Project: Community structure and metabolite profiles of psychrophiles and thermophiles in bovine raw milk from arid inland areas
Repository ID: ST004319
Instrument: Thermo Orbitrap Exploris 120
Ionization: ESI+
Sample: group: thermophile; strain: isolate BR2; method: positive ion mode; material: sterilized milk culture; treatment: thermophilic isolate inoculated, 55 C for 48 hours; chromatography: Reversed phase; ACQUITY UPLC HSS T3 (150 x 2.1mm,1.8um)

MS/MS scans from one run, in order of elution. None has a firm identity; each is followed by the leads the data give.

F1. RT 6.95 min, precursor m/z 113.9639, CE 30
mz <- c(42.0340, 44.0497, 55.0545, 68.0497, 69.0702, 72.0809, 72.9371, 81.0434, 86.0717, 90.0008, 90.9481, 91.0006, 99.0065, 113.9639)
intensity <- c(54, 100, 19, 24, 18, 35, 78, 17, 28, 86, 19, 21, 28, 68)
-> Unassigned.

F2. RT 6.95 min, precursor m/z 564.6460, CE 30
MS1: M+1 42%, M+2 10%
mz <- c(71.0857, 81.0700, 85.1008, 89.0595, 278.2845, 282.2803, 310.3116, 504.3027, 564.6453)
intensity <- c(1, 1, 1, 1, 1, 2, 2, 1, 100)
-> Low-mass fragments fit 89.0595 C4H9O2+, 81.0700 C6H9+, 71.0857 C5H11+.

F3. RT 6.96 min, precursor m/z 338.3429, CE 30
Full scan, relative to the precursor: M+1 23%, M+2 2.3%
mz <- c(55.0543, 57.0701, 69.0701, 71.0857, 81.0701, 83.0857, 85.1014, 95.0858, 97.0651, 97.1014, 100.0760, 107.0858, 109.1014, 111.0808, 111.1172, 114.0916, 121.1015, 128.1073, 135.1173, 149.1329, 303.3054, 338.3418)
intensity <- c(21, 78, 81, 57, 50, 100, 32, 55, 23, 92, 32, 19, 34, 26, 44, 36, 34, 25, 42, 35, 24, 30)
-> Ion C22H44NO+, likely [M+H]+ of C22H43NO; structure open. Likely class: Fatty Acyls.
Fragment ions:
- 55.0543 C4H7+
- 57.0701 C4H9+
- 69.0701 C5H9+
- 71.0857 C5H11+
- 81.0701 C6H9+
- 83.0857 C6H11+
- 85.1014 C6H13+
- 95.0858 C7H11+
- 97.0651 C6H9O+
- 97.1014 C7H13+
- 100.0760 C5H10NO+
- 107.0858 C8H11+
- 109.1014 C8H13+
- 111.0808 C7H11O+
- 111.1172 C8H15+
- 114.0916 C6H12NO+
- 121.1015 C9H13+
- 128.1073 C7H14NO+
- 135.1173 C10H15+
- 149.1329 C11H17+
- 303.3054 C22H39+ loss of H2O + NH3
- 338.3418 C22H44NO+ (precursor)
